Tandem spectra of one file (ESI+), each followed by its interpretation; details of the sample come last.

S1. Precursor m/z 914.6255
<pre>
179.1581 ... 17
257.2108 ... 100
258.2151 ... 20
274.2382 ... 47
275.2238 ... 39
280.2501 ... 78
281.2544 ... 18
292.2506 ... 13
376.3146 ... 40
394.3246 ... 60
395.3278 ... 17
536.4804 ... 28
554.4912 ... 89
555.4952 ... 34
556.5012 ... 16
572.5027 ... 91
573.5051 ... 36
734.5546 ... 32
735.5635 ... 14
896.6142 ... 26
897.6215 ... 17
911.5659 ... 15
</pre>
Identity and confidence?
Losses from the precursor: H2O to 896.6142. Formula: undetermined. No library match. Observed at 8.7 min.

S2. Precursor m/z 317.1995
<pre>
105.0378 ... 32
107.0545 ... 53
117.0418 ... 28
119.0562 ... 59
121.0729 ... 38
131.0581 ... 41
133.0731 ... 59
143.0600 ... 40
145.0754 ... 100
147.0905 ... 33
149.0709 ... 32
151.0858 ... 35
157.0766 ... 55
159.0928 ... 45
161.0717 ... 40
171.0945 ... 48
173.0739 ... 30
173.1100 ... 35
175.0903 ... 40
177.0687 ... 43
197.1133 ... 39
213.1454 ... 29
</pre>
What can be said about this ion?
Low-mass fragments fit 143.0600 C9H7N2+. Formula: undetermined. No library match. Observed at 9.4 min.

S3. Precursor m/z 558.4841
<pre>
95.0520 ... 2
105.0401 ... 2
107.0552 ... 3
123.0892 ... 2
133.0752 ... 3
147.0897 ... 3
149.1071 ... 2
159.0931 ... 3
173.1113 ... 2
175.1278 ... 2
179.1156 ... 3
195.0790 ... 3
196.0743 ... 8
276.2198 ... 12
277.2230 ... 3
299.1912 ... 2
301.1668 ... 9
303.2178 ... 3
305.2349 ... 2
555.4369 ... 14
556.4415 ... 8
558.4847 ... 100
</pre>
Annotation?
Low-mass fragments fit 149.1071 C9H13N2+. Formula: undetermined. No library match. Observed at 10.3 min.

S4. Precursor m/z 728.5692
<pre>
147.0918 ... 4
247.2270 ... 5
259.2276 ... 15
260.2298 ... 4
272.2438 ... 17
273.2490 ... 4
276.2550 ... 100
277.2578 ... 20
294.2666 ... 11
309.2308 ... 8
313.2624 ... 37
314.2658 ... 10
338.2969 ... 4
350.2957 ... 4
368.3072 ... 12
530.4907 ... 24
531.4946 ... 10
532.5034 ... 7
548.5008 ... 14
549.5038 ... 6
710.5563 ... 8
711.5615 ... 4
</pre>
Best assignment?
Best ion formula, uncertain: C41H78NO9+. Observed at 9.2 min.

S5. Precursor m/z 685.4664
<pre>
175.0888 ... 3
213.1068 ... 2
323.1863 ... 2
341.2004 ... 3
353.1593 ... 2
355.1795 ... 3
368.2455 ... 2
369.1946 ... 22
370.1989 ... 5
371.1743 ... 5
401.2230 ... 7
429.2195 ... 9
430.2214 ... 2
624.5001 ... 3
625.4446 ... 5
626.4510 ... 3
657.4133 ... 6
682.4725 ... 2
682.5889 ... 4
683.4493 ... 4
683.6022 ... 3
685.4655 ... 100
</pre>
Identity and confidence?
Losses from the precursor: C2H4O2 to 625.4446. Formula: undetermined. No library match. Observed at 9.3 min.

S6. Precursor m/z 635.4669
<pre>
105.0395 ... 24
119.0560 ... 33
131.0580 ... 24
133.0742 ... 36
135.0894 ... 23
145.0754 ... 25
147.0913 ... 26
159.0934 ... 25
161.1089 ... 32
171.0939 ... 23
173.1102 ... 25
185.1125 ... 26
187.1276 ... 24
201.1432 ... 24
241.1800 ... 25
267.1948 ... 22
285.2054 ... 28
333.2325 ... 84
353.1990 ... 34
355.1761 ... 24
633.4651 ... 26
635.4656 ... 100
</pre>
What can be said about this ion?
Formula: undetermined. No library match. Observed at 8.9 min.

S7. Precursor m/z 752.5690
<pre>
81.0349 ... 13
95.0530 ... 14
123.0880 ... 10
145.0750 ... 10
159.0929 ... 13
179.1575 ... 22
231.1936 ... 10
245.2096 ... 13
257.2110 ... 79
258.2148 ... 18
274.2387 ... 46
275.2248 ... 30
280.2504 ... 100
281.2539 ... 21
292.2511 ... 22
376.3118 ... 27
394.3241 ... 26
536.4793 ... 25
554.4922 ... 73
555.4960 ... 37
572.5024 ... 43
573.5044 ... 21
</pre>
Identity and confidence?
Losses from the precursor: C6H12O6 to 572.5024. Formula: undetermined. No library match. Observed at 9.3 min.

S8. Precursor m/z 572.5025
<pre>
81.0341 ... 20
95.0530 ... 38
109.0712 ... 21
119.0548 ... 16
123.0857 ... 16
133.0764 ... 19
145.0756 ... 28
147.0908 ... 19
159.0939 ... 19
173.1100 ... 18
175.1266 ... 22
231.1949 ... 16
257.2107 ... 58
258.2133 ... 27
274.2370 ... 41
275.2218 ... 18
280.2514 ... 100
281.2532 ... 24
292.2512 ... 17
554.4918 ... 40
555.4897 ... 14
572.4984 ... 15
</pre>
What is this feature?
Losses from the precursor: H2O to 554.4918. Low-mass fragments fit 145.0756 C9H9N2+. Formula: undetermined. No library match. Observed at 10.0 min.

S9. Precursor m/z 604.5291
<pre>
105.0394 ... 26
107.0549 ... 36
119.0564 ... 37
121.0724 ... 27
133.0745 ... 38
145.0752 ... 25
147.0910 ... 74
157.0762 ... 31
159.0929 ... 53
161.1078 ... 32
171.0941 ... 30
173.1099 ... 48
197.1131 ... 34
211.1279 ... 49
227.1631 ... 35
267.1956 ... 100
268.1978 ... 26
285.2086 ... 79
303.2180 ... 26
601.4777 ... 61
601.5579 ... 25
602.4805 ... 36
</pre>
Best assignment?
Low-mass fragments fit 161.1078 C10H13N2+. Formula: undetermined. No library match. Observed at 10.1 min.

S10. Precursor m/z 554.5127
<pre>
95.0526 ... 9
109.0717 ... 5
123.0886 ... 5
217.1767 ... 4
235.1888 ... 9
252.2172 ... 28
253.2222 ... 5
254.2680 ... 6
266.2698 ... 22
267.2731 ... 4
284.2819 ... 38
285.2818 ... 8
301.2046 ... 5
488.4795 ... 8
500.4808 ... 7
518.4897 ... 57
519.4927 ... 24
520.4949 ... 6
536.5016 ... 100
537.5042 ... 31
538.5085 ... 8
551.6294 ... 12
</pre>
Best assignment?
Losses from the precursor: H2O to 536.5016, 2 H2O to 518.4897. Formula: undetermined. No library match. Observed at 10.2 min.

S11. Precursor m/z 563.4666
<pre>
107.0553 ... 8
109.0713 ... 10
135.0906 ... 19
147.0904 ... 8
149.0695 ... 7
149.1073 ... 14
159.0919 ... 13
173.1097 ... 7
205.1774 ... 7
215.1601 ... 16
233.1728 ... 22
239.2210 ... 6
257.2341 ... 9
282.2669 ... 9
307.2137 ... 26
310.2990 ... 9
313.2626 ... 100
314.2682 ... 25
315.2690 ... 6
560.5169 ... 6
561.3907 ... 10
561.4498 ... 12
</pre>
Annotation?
Low-mass fragments fit 149.1073 C9H13N2+. Formula: undetermined. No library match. Observed at 9.6 min.

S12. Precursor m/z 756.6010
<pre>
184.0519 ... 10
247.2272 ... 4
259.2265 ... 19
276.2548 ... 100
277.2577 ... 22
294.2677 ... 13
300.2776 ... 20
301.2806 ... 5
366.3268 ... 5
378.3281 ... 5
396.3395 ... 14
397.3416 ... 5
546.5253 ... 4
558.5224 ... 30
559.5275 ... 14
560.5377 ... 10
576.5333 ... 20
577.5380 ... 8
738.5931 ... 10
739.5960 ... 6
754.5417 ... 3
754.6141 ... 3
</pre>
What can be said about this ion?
Best ion formula, uncertain: C43H82NO9+. This scan alone may not settle the call. Observed at 9.9 min.

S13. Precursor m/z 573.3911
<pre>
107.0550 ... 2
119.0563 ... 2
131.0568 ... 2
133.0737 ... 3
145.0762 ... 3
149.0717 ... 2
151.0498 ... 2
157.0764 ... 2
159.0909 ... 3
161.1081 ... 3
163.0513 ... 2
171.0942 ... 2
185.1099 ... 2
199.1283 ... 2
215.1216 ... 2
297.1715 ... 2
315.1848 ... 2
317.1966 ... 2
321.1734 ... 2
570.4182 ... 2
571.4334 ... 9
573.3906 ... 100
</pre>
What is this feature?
Low-mass fragments fit 145.0762 C9H9N2+. Formula: undetermined. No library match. Observed at 9.7 min.

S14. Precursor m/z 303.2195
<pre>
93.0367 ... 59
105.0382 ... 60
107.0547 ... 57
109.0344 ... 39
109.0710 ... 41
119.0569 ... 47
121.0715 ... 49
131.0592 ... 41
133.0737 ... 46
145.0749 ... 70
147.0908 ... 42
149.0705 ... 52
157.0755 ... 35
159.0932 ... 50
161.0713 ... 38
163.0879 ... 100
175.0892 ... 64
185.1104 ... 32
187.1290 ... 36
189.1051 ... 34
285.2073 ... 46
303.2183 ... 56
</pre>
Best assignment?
Losses from the precursor: H2O to 285.2073. Formula: undetermined. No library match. Observed at 9.0 min.

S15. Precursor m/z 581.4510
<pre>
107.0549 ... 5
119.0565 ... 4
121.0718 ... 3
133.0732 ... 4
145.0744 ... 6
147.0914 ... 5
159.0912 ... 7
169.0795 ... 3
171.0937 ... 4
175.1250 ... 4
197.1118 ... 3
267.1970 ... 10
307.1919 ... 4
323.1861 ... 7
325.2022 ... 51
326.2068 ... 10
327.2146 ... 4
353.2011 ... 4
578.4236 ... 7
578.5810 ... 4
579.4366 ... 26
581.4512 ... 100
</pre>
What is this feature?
Formula: undetermined. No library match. Observed at 9.9 min.

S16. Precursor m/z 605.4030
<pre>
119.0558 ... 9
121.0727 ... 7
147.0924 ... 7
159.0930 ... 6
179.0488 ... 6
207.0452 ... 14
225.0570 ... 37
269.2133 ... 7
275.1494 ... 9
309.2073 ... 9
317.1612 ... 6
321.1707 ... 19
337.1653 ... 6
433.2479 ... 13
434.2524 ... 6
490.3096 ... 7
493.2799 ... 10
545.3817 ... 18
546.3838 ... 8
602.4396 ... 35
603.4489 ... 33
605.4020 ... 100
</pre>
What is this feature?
Losses from the precursor: C2H4O2 to 545.3817. Formula: undetermined. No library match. Observed at 9.4 min.

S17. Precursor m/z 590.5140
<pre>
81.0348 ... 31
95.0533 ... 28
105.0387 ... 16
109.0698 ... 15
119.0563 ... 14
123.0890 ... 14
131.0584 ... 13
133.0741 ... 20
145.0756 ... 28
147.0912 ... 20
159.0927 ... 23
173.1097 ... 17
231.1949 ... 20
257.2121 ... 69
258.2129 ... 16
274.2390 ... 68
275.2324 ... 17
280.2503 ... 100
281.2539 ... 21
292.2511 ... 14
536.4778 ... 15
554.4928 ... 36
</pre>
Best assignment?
Losses from the precursor: 2 H2O to 554.4928. Low-mass fragments fit 145.0756 C9H9N2+. Formula: undetermined. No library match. Observed at 10.1 min.

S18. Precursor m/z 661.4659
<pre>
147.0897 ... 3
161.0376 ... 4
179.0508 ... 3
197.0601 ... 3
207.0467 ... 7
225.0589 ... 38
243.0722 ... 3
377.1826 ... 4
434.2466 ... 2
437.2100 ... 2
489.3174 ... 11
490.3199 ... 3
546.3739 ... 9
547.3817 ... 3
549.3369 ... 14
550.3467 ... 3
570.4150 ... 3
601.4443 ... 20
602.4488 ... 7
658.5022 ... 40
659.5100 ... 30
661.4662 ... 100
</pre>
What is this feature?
Best ion formula, uncertain: C37H66NaO8+. Observed at 10.2 min.

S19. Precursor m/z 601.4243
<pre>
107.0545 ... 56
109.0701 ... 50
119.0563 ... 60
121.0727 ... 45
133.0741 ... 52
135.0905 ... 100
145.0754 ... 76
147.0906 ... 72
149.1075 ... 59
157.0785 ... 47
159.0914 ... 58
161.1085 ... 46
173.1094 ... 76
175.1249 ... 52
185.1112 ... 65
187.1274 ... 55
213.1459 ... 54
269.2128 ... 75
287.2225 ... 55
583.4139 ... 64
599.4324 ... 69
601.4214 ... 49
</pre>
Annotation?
Losses from the precursor: H2O to 583.4139. Low-mass fragments fit 149.1075 C9H13N2+, 145.0754 C9H9N2+. Formula: undetermined. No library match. Observed at 8.8 min.

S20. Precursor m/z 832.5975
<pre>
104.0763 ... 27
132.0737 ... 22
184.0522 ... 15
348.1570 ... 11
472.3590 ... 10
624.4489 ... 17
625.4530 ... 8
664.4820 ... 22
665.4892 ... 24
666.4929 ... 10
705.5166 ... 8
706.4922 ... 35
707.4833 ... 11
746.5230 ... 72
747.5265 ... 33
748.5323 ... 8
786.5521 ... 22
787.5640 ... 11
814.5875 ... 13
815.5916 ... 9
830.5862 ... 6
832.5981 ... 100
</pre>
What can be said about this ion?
Losses from the precursor: H2O to 814.5875, C2H6O to 786.5521. Formula: undetermined. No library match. Observed at 9.1 min.

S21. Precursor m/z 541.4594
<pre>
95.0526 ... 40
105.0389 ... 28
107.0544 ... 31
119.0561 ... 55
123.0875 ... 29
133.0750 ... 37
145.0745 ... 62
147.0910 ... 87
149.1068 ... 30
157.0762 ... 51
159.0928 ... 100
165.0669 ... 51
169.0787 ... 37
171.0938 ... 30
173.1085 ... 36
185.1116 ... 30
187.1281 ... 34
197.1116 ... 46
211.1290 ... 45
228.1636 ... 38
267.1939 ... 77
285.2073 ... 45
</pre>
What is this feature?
Low-mass fragments fit 149.1068 C9H13N2+. Formula: undetermined. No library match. Observed at 10.1 min.

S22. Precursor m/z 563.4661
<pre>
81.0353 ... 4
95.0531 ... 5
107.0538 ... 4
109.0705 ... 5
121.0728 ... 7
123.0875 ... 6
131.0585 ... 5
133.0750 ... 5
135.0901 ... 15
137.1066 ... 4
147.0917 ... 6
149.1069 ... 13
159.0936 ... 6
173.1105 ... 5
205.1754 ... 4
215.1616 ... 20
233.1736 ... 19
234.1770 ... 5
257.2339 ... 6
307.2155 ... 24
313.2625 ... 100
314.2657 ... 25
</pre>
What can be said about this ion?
Low-mass fragments fit 149.1069 C9H13N2+. Formula: undetermined. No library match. Observed at 8.8 min.

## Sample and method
Species: Sarcophyton glaucum
MS platform: maXis
Genotype: clade D
Extract: dichloromethane-methanol (1:1)
Material: soft coral tissue, dried
Latitude and longitude as deposited: 7.54 N, 134.47 E
Method: C18 reverse phase, ESI positive, maXis
Dataset: Sarcophyton coral samples from Palau
